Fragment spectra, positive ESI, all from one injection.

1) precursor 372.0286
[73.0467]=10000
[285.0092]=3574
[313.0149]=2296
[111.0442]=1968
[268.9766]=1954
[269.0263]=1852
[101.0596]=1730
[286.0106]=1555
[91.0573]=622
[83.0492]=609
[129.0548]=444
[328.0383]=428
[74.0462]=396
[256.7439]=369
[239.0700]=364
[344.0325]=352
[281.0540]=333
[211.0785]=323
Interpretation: Likely siloxane background ion. RT = 5.5 min

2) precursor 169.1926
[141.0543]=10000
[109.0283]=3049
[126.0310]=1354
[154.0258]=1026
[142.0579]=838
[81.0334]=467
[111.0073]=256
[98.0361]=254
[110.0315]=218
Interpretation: No confident formula. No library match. RT = 5.2 min

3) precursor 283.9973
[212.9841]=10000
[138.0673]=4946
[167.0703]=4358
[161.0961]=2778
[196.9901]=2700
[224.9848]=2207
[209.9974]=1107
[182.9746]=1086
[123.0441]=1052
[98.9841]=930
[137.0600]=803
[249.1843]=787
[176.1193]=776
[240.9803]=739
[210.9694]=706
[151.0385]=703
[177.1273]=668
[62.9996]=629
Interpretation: Losses from the precursor: C2H2O3 to 209.9974. No confident formula. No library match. RT = 5.2 min

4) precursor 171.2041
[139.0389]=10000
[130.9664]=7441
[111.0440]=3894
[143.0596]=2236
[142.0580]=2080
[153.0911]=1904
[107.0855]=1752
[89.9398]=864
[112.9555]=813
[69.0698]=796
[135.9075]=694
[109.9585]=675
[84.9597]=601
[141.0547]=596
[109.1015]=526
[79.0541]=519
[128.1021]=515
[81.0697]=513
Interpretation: No confident formula. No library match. RT = 5.0 min

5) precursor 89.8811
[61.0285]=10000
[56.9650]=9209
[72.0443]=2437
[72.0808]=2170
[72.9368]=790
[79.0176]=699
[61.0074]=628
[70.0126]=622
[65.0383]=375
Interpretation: No confident formula. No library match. RT = 5.0 min

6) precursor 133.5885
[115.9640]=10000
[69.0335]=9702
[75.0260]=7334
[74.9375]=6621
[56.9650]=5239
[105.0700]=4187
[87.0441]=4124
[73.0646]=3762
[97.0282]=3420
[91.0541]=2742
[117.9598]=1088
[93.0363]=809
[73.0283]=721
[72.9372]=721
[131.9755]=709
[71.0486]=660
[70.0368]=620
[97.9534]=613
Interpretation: No confident formula. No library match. RT = 5.2 min

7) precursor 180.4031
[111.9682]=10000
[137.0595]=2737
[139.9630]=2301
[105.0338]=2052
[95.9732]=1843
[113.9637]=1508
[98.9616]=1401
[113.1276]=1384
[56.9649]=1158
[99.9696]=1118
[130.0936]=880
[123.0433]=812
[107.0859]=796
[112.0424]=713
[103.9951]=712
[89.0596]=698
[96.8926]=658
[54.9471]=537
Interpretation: No confident formula. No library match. RT = 5.4 min

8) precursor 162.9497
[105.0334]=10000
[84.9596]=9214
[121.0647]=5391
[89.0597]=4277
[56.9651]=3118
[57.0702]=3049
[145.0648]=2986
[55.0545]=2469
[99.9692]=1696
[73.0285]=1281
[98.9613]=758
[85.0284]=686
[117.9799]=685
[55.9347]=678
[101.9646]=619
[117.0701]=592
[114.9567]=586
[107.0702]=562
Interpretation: No confident formula. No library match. RT = 5.2 min

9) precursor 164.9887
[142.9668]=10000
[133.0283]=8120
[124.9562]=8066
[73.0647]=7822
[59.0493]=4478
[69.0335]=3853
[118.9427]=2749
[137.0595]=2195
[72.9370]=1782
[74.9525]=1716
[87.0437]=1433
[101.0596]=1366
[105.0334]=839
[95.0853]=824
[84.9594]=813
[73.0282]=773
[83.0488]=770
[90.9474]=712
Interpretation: No confident formula. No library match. RT = 5.2 min

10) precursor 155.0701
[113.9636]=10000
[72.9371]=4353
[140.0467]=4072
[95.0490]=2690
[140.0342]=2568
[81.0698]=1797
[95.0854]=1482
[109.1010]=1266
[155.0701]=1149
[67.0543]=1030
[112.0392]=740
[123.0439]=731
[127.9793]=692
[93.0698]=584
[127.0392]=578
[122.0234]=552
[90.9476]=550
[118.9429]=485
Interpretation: Ion formula C8H11O3+; adduct and structure open. Possibly formed in the source. Much of the strong signal is not assigned to this ion. RT = 5.4 min

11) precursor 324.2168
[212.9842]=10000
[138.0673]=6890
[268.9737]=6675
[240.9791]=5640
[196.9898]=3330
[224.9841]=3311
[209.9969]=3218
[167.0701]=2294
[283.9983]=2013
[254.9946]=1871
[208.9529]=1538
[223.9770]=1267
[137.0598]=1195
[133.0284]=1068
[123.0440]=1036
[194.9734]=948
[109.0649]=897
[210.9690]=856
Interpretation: Best ion formula, uncertain: C18H30NO4+. Much of the strong signal is not assigned to this ion. RT = 5.2 min

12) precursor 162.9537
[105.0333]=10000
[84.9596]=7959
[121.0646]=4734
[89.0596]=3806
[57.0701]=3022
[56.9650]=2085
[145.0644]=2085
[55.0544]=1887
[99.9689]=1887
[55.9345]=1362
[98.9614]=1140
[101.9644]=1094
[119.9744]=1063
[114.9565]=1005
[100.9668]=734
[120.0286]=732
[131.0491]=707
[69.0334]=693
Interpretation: No confident formula. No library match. RT = 5.4 min

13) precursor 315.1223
[149.0596]=10000 [C9H9O2+ (loss of C9H10O3)]
[91.0542]=7866 [C7H7+]
[92.0574]=5337
[149.0232]=4126 [C8H5O3+ (loss of C10H14O2)]
[283.0967]=3286 [C17H15O4+ (loss of CH4O)]
[150.0265]=2832
[192.0777]=2267 [C11H12O3+•]
[165.0546]=1952 [C9H9O3+ (loss of C9H10O2)]
[105.0333]=1102 [C7H5O+]
[151.0755]=975 [C9H11O2+ (loss of C9H8O3)]
[209.0816]=945
[210.0887]=850
[224.0676]=783
[251.0680]=715
[315.1234]=684 [C18H19O5+ (precursor)]
[224.9836]=677
[223.0754]=657 [C15H11O2+ (loss of C3H8O3)]
[193.0864]=656 [C11H13O3+ (loss of C7H6O2)]
Interpretation: Ion C18H19O5+, likely [M+H]+ of C18H18O5; structure open. RT = 5.0 min

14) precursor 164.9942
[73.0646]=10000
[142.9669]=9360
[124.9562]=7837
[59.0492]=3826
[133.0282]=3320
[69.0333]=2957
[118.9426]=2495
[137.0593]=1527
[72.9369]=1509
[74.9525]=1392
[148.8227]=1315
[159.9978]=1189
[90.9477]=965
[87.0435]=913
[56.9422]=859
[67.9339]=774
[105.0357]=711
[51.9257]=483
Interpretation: By mass alone: 69.0333 C4H5O+. No confident formula. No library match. RT = 5.4 min

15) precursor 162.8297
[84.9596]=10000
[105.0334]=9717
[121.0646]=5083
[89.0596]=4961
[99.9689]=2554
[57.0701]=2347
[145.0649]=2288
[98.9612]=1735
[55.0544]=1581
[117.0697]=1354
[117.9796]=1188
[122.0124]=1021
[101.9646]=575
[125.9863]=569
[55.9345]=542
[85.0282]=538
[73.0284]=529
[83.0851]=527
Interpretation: No confident formula. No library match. RT = 5.0 min

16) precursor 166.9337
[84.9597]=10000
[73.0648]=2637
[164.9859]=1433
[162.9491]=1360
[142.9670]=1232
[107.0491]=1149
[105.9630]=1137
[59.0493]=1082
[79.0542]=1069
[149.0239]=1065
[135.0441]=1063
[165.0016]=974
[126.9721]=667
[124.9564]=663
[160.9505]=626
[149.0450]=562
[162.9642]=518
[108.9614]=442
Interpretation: No confident formula. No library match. RT = 5.0 min

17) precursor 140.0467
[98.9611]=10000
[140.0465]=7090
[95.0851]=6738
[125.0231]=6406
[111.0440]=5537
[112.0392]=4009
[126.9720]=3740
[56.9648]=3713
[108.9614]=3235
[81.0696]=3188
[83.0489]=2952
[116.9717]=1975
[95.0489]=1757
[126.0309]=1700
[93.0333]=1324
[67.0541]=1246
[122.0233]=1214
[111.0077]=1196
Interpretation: By mass alone: 125.0231 C6H5O3+, 112.0392 C5H6NO2+, 111.0440 C6H7O2+, 111.0077 C5H3O3+, 95.0489 C6H7O+, 93.0333 C6H5O+, 83.0489 C5H7O+, 67.0541 C5H7+. No confident formula. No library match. RT = 5.3 min

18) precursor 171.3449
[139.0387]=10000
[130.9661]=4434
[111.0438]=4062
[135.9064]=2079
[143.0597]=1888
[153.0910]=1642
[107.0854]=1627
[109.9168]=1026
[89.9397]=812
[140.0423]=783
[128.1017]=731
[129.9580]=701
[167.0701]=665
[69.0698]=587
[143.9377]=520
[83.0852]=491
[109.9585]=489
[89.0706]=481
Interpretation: No confident formula. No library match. RT = 5.2 min

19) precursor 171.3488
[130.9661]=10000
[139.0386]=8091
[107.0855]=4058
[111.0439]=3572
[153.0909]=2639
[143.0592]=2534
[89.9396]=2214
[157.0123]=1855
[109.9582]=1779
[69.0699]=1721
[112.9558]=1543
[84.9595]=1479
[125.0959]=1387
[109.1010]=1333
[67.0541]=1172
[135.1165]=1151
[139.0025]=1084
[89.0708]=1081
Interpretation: No confident formula. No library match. RT = 5.4 min

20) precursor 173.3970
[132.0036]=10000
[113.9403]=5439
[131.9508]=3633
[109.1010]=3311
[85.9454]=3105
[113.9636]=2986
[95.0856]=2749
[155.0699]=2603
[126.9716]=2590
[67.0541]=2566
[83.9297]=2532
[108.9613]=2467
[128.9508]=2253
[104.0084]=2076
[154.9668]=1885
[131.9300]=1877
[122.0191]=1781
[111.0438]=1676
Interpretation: No confident formula. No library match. RT = 5.0 min

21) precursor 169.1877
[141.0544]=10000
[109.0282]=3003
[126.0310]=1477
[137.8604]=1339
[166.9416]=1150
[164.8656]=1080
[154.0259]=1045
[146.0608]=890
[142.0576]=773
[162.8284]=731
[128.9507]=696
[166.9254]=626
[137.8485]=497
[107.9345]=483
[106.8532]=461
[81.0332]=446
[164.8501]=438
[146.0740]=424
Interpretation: No confident formula. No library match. RT = 5.4 min

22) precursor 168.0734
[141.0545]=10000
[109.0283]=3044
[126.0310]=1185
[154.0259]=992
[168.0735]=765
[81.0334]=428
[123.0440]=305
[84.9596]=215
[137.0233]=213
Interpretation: Best ion formula, uncertain: C9H11O3+. What was isolated is the M+1 isotope of that ion. RT = 5.1 min

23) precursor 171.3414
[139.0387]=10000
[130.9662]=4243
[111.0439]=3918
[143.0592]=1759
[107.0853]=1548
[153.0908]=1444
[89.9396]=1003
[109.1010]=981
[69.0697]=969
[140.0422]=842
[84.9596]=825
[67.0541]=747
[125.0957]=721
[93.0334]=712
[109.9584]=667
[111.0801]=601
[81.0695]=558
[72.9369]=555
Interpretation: No confident formula. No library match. RT = 5.2 min

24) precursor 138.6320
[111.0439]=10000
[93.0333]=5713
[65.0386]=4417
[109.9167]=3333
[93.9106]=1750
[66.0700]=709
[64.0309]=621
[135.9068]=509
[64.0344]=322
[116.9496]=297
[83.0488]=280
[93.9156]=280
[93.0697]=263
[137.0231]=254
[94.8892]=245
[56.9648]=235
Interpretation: No confident formula. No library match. RT = 5.5 min

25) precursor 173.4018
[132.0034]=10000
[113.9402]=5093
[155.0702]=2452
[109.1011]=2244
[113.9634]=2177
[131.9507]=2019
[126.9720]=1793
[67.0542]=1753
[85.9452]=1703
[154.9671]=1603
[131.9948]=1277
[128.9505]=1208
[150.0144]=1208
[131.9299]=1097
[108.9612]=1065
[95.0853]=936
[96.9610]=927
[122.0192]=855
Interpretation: No confident formula. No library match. RT = 5.0 min

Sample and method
The study covers: Aspergillaceae sp., Meruliaceae sp.
MS platform: Q Exactive Plus
Run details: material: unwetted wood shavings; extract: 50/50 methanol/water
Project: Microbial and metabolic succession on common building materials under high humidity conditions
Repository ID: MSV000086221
